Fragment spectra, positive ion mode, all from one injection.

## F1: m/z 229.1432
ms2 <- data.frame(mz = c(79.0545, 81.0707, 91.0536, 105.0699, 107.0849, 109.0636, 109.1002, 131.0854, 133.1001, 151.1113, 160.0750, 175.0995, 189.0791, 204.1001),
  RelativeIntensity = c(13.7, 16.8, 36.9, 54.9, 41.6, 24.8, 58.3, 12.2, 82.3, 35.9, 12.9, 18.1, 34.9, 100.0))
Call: The ion is C12H21O4+. Retention 5.2 min.

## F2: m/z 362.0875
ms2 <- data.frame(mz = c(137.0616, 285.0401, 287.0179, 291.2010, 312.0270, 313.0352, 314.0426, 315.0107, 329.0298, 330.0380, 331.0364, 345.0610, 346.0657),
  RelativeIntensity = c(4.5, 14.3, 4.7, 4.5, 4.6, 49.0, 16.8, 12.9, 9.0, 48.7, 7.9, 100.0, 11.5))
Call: Ion formula probably C17H16NO8+. Another ion of the same compound would help confirm this. Retention 5.3 min.
Peak assignments: m/z 345.0610 C17H13O8+; m/z 330.0380 C16H10O8+•; m/z 314.0426 C16H10O7+•; m/z 313.0352 C16H9O7+; m/z 285.0401 C15H9O6+

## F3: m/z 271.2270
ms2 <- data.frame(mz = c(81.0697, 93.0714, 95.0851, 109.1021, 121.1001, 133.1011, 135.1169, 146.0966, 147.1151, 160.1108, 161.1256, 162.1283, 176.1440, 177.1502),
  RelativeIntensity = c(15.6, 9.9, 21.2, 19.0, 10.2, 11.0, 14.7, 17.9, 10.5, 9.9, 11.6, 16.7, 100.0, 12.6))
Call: The ion is C16H31O3+. Another ion of the same compound would help confirm this. Much of the strong signal is not assigned to this ion. Retention 5.3 min.

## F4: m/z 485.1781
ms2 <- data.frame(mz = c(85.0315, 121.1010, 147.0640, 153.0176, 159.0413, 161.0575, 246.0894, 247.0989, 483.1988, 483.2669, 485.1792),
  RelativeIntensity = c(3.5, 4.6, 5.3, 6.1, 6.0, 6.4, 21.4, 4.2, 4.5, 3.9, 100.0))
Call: Ion formula probably C24H30NaO9+. Retention 5.5 min.
Peak assignments: m/z 485.1792 precursor; m/z 246.0894 C14H14O4+•; m/z 161.0575 C8H10NaO2+; m/z 159.0413 C8H8NaO2+; m/z 153.0176 C7H5O4+; m/z 121.1010 C9H13+

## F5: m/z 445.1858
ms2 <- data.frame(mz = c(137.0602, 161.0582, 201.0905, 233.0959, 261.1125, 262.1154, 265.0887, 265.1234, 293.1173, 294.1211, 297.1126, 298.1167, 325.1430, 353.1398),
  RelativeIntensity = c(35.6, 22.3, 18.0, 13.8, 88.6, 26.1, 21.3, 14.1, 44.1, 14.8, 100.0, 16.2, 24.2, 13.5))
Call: [M+H]+ of C24H28O8, probably COc1cc(C2Oc3c(OC)cc(CCCOC(C)=O)cc3C2COC(C)=O)ccc1O. Retention 5.5 min.
Peak assignments: m/z 325.1430 C20H21O4+; m/z 297.1126 C18H17O4+; m/z 293.1173 C19H17O3+; m/z 261.1125 C15H17O4+; m/z 233.0959 C17H13O+; m/z 201.0905 C13H13O2+; m/z 137.0602 C8H9O2+
Possible structures for C24H28O8 [M+H]+ (probability): COc1cc(C2Oc3c(OC)cc(CCCOC(C)=O)cc3C2COC(C)=O)ccc1O, p=70%; COc1cc(O)cc(C2Oc3c(OC)cc(CCCOC(C)=O)cc3C2COC(C)=O)c1, p=7%; not listed, p=23%

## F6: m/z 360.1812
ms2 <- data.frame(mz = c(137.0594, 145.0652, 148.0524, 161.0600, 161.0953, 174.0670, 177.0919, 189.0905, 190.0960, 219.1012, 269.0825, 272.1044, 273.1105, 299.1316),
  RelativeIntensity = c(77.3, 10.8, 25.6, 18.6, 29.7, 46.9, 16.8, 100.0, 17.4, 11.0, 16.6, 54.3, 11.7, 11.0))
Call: Ion formula probably C20H26NO5+. Retention 5.6 min.
Peak assignments: m/z 272.1044 C16H16O4+•; m/z 219.1012 C13H15O3+; m/z 189.0905 C12H13O2+; m/z 177.0919 C11H13O2+; m/z 174.0670 C11H10O2+•; m/z 161.0953 C11H13O+; m/z 161.0600 C10H9O2+; m/z 148.0524 C9H8O2+•; m/z 145.0652 C10H9O+; m/z 137.0594 C8H9O2+

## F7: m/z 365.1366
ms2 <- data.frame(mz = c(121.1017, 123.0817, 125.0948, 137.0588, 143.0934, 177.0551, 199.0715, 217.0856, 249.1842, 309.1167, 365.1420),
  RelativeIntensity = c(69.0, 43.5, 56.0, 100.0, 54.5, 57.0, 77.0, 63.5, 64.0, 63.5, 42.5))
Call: The ion is C20H22NaO5+. Another ion of the same compound would help confirm this. Retention 5.6 min.

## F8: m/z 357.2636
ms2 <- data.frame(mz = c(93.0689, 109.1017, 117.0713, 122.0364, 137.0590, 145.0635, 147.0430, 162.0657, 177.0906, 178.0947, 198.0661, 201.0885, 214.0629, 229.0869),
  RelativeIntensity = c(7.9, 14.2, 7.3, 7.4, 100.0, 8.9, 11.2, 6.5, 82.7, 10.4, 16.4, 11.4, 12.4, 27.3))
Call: Ion formula probably C20H37O5+. Retention 5.6 min.
Peak assignments: m/z 177.0906 C11H13O2+; m/z 137.0590 C8H9O2+; m/z 109.1017 C8H13+; m/z 93.0689 C7H9+

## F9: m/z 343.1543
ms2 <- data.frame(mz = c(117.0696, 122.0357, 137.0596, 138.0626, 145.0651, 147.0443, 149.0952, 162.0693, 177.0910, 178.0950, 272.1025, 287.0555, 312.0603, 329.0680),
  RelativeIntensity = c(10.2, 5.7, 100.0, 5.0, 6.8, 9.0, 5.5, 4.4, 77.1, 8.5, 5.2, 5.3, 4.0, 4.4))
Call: C20H23O5+; most likely C20H22O5 as [M+H]+. No structure assigned. Retention 5.6 min.
Peak assignments: m/z 177.0910 C11H13O2+; m/z 149.0952 C10H13O+; m/z 147.0443 C9H7O2+; m/z 145.0651 C10H9O+; m/z 137.0596 C8H9O2+; m/z 117.0696 C9H9+
Possible structures for C20H22O5 [M+H]+ (probability): Tetrahydrodemethoxydiferuloylmethane, COc1cc(CCC(=O)CC(=O)CCc2ccc(O)cc2)ccc1O, p=12%; not listed, p=88%

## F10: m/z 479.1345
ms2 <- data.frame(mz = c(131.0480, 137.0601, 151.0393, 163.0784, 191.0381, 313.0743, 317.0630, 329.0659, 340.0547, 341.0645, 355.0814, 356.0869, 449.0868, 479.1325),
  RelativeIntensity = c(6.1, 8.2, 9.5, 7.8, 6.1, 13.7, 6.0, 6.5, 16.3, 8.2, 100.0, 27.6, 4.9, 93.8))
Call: Ion formula probably C26H23O9+. Retention 5.6 min.
Peak assignments: m/z 479.1325 precursor; m/z 449.0868 C24H17O9+; m/z 355.0814 C19H15O7+; m/z 341.0645 C18H13O7+; m/z 329.0659 C17H13O7+; m/z 151.0393 C8H7O3+; m/z 137.0601 C8H9O2+

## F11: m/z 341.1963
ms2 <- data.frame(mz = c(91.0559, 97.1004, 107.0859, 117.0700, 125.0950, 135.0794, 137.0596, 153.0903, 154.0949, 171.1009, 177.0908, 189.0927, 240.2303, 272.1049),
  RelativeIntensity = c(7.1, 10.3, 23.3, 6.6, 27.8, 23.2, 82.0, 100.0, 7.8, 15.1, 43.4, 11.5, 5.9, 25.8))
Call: Ion formula probably C18H29O6+. Retention 5.7 min.
Peak assignments: m/z 177.0908 C11H13O2+; m/z 171.1009 C9H15O3+; m/z 153.0903 C9H13O2+; m/z 137.0596 C8H9O2+; m/z 117.0700 C9H9+; m/z 107.0859 C8H11+; m/z 97.1004 C7H13+

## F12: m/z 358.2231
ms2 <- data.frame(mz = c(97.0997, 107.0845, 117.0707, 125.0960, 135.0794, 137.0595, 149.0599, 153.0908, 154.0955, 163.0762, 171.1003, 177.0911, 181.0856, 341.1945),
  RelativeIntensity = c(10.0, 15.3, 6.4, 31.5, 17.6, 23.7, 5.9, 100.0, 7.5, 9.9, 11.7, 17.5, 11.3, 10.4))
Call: Ion formula probably C18H32NO6+. Another ion of the same compound would help confirm this. Retention 5.7 min.
Peak assignments: m/z 341.1945 C18H29O6+; m/z 181.0856 C10H13O3+; m/z 177.0911 C11H13O2+; m/z 163.0762 C10H11O2+; m/z 153.0908 C9H13O2+; m/z 149.0599 C9H9O2+; m/z 137.0595 C8H9O2+; m/z 135.0794 C9H11O+; m/z 125.0960 C8H13O+; m/z 117.0707 C9H9+; m/z 107.0845 C8H11+

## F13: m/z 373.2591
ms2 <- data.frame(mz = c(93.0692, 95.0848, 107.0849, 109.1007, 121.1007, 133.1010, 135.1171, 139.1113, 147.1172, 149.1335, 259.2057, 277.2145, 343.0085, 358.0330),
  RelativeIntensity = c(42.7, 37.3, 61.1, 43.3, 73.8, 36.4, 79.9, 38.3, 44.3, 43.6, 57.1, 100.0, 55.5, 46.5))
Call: C20H37O6+; most likely C20H36O6 as [M+H]+. No structure assigned. Retention 5.7 min.
Peak assignments: m/z 259.2057 C18H27O+; m/z 147.1172 C11H15+; m/z 139.1113 C9H15O+; m/z 135.1171 C10H15+; m/z 133.1010 C10H13+; m/z 121.1007 C9H13+; m/z 109.1007 C8H13+; m/z 107.0849 C8H11+; m/z 95.0848 C7H11+; m/z 93.0692 C7H9+

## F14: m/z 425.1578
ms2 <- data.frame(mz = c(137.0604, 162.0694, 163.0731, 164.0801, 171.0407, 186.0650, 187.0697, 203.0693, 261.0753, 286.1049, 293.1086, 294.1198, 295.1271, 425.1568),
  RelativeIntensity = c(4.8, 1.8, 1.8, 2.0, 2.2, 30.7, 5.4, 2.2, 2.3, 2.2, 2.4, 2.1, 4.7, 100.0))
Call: C22H26NaO7+; most likely C22H26O7 as [M+Na]+. No structure assigned. Retention 5.8 min.
Peak assignments: m/z 425.1568 precursor; m/z 261.0753 C14H13O5+; m/z 203.0693 C12H11O3+; m/z 186.0650 C10H11NaO2+•; m/z 171.0407 C9H8NaO2+; m/z 163.0731 C8H12NaO2+; m/z 137.0604 C8H9O2+

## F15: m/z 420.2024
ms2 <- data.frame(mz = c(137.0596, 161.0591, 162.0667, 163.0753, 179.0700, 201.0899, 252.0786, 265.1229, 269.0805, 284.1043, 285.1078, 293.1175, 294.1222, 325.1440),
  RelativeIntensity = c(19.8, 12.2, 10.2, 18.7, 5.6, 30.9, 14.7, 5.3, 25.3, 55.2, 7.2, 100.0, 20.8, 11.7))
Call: Ion formula probably C22H30NO7+. Retention 5.8 min.
Peak assignments: m/z 325.1440 C20H21O4+; m/z 293.1175 C19H17O3+; m/z 284.1043 C17H16O4+•; m/z 201.0899 C13H13O2+; m/z 179.0700 C10H11O3+; m/z 163.0753 C10H11O2+; m/z 162.0667 C10H10O2+•; m/z 161.0591 C10H9O2+; m/z 137.0596 C8H9O2+
Possible structures for C22H26O7 [M+NH4]+ (probability): COc1cc(C2Oc3c(OC)cc(CCCOC(C)=O)cc3C2CO)ccc1O, p=21%; COc1cc(C2Oc3cc(CCCOC(C)=O)cc(OC)c3C2CO)ccc1O, p=5%; not listed, p=74%

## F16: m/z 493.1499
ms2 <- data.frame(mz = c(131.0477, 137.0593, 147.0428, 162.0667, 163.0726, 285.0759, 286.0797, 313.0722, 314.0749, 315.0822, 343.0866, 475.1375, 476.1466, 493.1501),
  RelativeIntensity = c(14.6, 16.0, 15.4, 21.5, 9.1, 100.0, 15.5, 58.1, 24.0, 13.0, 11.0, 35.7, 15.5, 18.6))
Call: Mass differences fit H2O to 475.1375. Retention 5.9 min.

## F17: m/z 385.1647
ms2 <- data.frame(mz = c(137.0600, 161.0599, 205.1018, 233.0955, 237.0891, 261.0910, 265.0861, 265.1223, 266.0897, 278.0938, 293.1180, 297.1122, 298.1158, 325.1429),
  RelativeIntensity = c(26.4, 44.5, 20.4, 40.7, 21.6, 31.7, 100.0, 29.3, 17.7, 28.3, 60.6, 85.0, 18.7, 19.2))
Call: [M+H]+ of C22H24O6; best candidate, uncertain: COc1cc(-c2oc3c(OC)cc(CCCOC(C)=O)cc3c2C)ccc1O. Retention 6.0 min.
Peak assignments: m/z 325.1429 C20H21O4+; m/z 297.1122 C18H17O4+; m/z 293.1180 C19H17O3+; m/z 278.0938 C18H14O3+•; m/z 265.1223 C18H17O2+; m/z 265.0861 C17H13O3+; m/z 233.0955 C17H13O+; m/z 205.1018 C16H13+; m/z 161.0599 C10H9O2+; m/z 137.0600 C8H9O2+
Possible structures for C22H24O6 [M+H]+ (probability): COc1cc(-c2oc3c(OC)cc(CCCOC(C)=O)cc3c2C)ccc1O, p=69%; not listed, p=31%

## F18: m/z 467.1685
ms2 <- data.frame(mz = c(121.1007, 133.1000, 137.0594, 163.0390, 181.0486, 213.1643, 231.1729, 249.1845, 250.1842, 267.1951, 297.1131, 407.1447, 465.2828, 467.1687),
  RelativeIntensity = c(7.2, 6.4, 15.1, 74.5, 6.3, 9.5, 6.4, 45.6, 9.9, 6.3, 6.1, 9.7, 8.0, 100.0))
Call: Ion formula probably C24H28NaO8+. Retention 6.0 min.
Peak assignments: m/z 467.1687 precursor; m/z 407.1447 C22H24NaO6+; m/z 297.1131 C18H17O4+; m/z 249.1845 C16H25O2+; m/z 213.1643 C16H21+; m/z 181.0486 C9H9O4+; m/z 163.0390 C9H7O3+; m/z 137.0594 C8H9O2+; m/z 121.1007 C9H13+

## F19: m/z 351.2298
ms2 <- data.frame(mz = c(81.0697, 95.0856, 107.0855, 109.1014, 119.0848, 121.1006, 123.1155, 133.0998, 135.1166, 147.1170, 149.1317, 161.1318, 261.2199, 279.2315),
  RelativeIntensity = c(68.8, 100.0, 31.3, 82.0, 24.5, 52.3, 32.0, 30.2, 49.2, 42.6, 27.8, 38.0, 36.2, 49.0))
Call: By mass alone: 161.1318 C12H17+, 147.1170 C11H15+, 135.1166 C10H15+, 121.1006 C9H13+, 119.0848 C9H11+, 109.1014 C8H13+, 107.0855 C8H11+, 95.0856 C7H11+, 81.0697 C6H9+. Retention 6.0 min.

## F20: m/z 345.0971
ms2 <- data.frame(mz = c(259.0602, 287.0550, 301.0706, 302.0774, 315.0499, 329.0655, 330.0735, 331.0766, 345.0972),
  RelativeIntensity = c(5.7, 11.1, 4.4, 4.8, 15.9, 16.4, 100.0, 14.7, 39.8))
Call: [M+H]+ of C18H16O7; best candidate, uncertain: Pachypodol, COc1cc(O)c2c(=O)c(OC)c(-c3ccc(O)c(OC)c3)oc2c1. Retention 6.1 min.
Peak assignments: m/z 345.0972 precursor; m/z 330.0735 C17H14O7+•; m/z 329.0655 C17H13O7+; m/z 315.0499 C16H11O7+; m/z 301.0706 C16H13O6+; m/z 287.0550 C15H11O6+; m/z 259.0602 C14H11O5+
Possible structures for C18H16O7 [M+H]+ (probability): Pachypodol, COc1cc(O)c2c(=O)c(OC)c(-c3ccc(O)c(OC)c3)oc2c1, p=50%; Ayanin, COc1cc(O)c2c(=O)c(OC)c(-c3ccc(OC)c(O)c3)oc2c1, p=11%; not listed, p=39%

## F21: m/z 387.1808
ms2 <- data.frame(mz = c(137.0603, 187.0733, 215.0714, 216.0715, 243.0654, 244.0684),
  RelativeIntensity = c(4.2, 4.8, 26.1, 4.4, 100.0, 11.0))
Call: Ion formula probably C22H27O6+. Retention 6.2 min.
Peak assignments: m/z 243.0654 C14H11O4+; m/z 137.0603 C8H9O2+

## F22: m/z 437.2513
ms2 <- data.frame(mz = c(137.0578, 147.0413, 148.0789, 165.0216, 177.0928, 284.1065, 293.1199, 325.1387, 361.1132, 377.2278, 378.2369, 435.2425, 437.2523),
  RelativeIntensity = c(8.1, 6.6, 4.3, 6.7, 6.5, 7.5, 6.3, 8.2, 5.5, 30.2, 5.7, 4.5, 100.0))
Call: Ion formula probably C22H38NaO7+. Retention 6.2 min.

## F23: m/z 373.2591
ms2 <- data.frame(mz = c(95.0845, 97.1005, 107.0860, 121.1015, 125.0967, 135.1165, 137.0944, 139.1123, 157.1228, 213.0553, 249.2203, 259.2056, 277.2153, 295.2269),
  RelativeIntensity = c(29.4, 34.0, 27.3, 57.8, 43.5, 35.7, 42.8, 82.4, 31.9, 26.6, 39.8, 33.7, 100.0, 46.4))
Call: C20H37O6+; most likely C20H36O6 as [M+H]+. No structure assigned. A better scan would help confirm this. Retention 6.2 min.
Peak assignments: m/z 295.2269 C18H31O3+; m/z 277.2153 C18H29O2+; m/z 259.2056 C18H27O+; m/z 249.2203 C17H29O+; m/z 157.1228 C9H17O2+; m/z 139.1123 C9H15O+; m/z 135.1165 C10H15+; m/z 125.0967 C8H13O+; m/z 121.1015 C9H13+; m/z 107.0860 C8H11+; m/z 97.1005 C7H13+; m/z 95.0845 C7H11+

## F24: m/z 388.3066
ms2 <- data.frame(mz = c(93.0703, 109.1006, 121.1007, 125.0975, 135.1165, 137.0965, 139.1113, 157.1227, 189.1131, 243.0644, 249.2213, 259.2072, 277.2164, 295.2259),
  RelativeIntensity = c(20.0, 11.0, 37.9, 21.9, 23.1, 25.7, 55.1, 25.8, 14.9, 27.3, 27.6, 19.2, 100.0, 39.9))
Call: Ion formula probably C21H42NO5+. Retention 6.3 min.
Peak assignments: m/z 295.2259 C18H31O3+; m/z 277.2164 C18H29O2+; m/z 157.1227 C9H17O2+; m/z 139.1113 C9H15O+; m/z 137.0965 C9H13O+; m/z 135.1165 C10H15+; m/z 121.1007 C9H13+; m/z 109.1006 C8H13+; m/z 93.0703 C7H9+

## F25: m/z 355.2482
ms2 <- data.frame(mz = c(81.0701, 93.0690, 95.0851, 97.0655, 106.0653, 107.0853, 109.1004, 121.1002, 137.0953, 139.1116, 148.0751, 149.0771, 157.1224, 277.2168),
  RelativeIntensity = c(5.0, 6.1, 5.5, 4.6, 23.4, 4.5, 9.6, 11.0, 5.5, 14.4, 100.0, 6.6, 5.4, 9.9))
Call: The ion is C20H35O5+. Another ion of the same compound would help confirm this. Much of the strong signal is not assigned to this ion. Retention 6.3 min.

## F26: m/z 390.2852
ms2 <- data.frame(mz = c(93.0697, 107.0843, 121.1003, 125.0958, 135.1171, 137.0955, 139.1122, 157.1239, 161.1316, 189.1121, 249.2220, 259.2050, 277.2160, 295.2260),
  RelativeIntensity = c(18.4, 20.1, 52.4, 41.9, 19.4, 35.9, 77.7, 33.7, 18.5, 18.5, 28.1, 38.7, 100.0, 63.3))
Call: Ion formula probably C20H40NO6+. Retention 6.3 min.
Peak assignments: m/z 295.2260 C18H31O3+; m/z 277.2160 C18H29O2+; m/z 259.2050 C18H27O+; m/z 249.2220 C17H29O+; m/z 189.1121 C9H17O4+; m/z 161.1316 C12H17+; m/z 139.1122 C9H15O+; m/z 137.0955 C9H13O+; m/z 135.1171 C10H15+; m/z 125.0958 C8H13O+; m/z 121.1003 C9H13+; m/z 93.0697 C7H9+

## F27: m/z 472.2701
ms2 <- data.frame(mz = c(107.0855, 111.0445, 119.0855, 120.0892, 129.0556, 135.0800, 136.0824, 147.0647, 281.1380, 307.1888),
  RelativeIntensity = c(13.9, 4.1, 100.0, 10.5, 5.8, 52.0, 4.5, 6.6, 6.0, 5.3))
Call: By mass alone: 119.0855 C9H11+, 107.0855 C8H11+. Retention 6.3 min.

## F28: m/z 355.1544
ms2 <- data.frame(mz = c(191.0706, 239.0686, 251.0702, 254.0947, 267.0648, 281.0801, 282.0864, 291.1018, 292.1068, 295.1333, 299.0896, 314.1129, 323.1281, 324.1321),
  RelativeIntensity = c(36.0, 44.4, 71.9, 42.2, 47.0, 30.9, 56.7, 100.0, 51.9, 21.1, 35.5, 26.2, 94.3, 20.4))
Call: C21H23O5+; most likely C21H22O5 as [M+H]+. No structure assigned. Retention 6.3 min.

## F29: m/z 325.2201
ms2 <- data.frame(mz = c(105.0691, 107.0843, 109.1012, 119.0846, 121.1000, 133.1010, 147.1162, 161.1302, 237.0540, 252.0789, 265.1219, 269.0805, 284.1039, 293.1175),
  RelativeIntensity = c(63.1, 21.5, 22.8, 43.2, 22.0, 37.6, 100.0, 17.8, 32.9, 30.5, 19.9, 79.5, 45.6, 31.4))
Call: By mass alone: 147.1162 C11H15+, 133.1010 C10H13+, 109.1012 C8H13+, 105.0691 C8H9+. Retention 6.4 min.

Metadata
Source given for the study: food metagenome
Acquired on: maXis
This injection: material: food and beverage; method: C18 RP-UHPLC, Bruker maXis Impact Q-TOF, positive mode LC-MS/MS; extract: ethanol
Dataset: Global Foodomics dataset 3500
